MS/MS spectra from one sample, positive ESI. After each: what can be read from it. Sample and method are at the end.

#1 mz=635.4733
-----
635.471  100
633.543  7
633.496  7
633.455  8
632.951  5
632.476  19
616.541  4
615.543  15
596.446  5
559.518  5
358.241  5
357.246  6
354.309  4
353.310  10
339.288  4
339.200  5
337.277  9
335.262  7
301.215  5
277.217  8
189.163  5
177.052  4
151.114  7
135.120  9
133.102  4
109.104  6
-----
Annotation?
By mass alone: 151.114 C10H15O+, 133.102 C10H13+. No formula scored well. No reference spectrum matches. Retention time: 10.9 min.

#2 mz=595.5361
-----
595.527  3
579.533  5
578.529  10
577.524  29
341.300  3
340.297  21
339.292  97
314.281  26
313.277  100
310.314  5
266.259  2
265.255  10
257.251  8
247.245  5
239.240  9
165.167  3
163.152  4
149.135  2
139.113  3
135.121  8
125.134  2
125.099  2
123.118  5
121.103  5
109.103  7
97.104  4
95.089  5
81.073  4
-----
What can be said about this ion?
By mass alone: 123.118 C9H15+, 109.103 C8H13+. No formula scored well. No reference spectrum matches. Retention time: 11.0 min.

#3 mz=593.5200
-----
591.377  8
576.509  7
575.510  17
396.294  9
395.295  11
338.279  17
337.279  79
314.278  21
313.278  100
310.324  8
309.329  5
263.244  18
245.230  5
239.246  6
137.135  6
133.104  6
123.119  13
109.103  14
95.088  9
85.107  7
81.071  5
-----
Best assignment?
By mass alone: 123.119 C9H15+, 109.103 C8H13+, 81.071 C6H9+. No formula scored well. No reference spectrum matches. Retention time: 11.2 min.

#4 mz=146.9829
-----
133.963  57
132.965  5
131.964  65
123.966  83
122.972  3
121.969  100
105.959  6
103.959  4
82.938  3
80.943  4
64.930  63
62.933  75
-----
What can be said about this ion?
Reads as inorganic or metal-containing ion. Retention time: 11.5 min.

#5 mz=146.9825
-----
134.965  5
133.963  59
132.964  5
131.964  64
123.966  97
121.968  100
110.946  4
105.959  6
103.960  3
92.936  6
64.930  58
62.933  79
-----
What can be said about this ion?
Reads as inorganic or metal-containing ion. Retention time: 12.0 min.

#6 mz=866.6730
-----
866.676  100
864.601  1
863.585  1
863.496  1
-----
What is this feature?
Tentative composition C48H93NNaO10+. This ion alone may not settle the call. Retention time: 12.0 min.

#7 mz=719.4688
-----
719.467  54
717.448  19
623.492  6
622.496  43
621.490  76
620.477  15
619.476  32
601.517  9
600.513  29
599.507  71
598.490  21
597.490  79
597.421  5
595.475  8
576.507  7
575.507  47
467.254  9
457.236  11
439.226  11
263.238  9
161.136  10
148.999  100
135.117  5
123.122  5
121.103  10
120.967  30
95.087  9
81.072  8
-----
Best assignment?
Likely formula C39H69O8P ([M+Na]+, ion C39H69NaO8P+). Likely class: Glycerophospholipids. Retention time: 12.3 min.
Annotated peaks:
m/z 95.087 C7H11+
m/z 148.999 C2H7NaO4P+
m/z 457.236 C21H39NaO7P+
m/z 467.254 C23H41NaO6P+
m/z 595.475 C37H64NaO4+
m/z 597.490 C37H66NaO4+
m/z 599.507 C37H68NaO4+
m/z 621.490 C39H66NaO4+ (H3PO4 lost)
m/z 622.496 C39H67NaO4+•
m/z 719.467 precursor

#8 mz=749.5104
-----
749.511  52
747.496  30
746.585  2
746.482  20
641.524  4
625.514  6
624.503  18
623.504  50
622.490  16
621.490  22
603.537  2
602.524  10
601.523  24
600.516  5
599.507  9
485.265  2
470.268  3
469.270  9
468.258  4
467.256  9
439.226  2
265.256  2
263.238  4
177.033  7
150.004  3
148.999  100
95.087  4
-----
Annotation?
[M+Na]+ of C41H75O8P; a weak lead is CCCCCC=CCC=CCCCCCCCC(=O)OC(COC(=O)CCCCCCCC=CCCCCCCCC)COP(=O)(O)OCC or something close to it. Likely class: Glycerophospholipids. Retention time: 12.5 min.
Annotated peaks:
m/z 148.999 C2H7NaO4P+
m/z 467.256 C23H41NaO6P+
m/z 469.270 C23H43NaO6P+
m/z 749.511 precursor
Structure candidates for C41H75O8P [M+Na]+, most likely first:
CCCCCC=CCC=CCCCCCCCC(=O)OC(COC(=O)CCCCCCCC=CCCCCCCCC)COP(=O)(O)OCC, p=0.51
CCC=CCC=CCC=CCCCCCCCCCC(=O)OC(COC(=O)CCCCCCCCCCCCCCC)COP(=O)(O)OCC, p=0.08
CCCC=CCC=CCCCCCCCC(=O)OC(COC(=O)CCCCCCCCCC=CCCCCCCCC)COP(=O)(O)OCC, p=0.04
not listed, p=0.37

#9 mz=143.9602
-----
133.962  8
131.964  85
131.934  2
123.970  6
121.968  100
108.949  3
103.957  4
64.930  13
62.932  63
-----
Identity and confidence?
Reads as inorganic or metal-containing ion. Retention time: 12.5 min.

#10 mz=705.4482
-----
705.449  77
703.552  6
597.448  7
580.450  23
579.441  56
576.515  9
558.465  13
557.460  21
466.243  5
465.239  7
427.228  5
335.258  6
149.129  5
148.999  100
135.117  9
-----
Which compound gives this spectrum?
[M+Na]+ of C38H67O8P; a weak lead is CCC=CCC=CCC=CCC=CCCCCC(=O)OC(COC(=O)CCCCCCCCCCCCCC)COP(=O)(O)OCC or something close to it. Retention time: 12.8 min.
Annotated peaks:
m/z 135.117 C10H15+
m/z 148.999 C2H7NaO4P+
m/z 335.258 C19H36NaO3+
m/z 427.228 C22H36O6P+
m/z 465.239 C23H39NaO6P+
m/z 597.448 C36H63NaO3P+
m/z 705.449 precursor
Structure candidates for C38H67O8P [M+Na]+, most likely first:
CCCC=CCC=CCCCCCCCC(=O)OCC(COP(=O)(O)OCC)OC(=O)CCCCCCCC=CCC=CCCCC, p=0.16
CCC=CCC=CCC=CCC=CCCCCC(=O)OC(COC(=O)CCCCCCCCCCCCCC)COP(=O)(O)OCC, p=0.12
CCC=CCC=CCC=CCC=CCCCCCCC(=O)OC(COC(=O)CCCCCCCCCCCC)COP(=O)(O)OCC, p=0.12
CCC=CCC=CCC=CCC=CCCC(=O)OC(COC(=O)CCCCCCCCCCCCCCCC)COP(=O)(O)OCC, p=0.10
CCC=CCC=CCC=CCCCCCCCC(=O)OC(COC(=O)CCCCCCCC=CCCCCC)COP(=O)(O)OCC, p=0.06
not listed, p=0.44

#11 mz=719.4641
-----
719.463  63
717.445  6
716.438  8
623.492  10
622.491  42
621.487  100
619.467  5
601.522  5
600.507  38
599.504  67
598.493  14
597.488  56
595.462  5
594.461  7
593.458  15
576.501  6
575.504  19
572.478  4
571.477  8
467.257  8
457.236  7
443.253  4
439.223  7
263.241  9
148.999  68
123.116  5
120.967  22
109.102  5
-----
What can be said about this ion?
Likely formula C39H69O8P ([M+Na]+, ion C39H69NaO8P+). Retention time: 12.9 min.
Annotated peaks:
m/z 109.102 C8H13+
m/z 148.999 C2H7NaO4P+
m/z 439.223 C21H37NaO6P+
m/z 597.488 C37H66NaO4+
m/z 599.504 C37H68NaO4+
m/z 621.487 C39H66NaO4+ (H3PO4 lost)
m/z 719.463 precursor

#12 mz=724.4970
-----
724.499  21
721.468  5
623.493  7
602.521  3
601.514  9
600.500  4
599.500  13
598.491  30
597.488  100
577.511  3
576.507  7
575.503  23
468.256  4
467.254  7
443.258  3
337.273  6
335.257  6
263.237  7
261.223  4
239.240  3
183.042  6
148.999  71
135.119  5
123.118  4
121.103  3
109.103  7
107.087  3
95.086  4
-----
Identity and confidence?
By mass alone: 135.119 C10H15+, 109.103 C8H13+. No formula scored well. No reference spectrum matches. Retention time: 13.0 min.

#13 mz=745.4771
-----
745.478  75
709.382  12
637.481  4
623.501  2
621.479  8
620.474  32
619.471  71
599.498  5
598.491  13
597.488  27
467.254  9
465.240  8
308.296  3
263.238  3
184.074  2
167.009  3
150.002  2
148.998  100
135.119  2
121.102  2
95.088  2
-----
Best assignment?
Tentative formulas, best first: C38H70N2O10P+ (score 0.09, explains 90%). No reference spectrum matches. Retention time: 13.1 min.

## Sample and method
Source given for the study: food metagenome
Mass spectrometer: maXis
Study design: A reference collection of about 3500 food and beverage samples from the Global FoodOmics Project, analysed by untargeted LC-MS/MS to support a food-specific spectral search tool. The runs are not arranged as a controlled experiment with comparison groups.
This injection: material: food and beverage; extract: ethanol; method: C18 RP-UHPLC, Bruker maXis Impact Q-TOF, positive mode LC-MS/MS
Title: Global Foodomics dataset 3500
Keywords: food
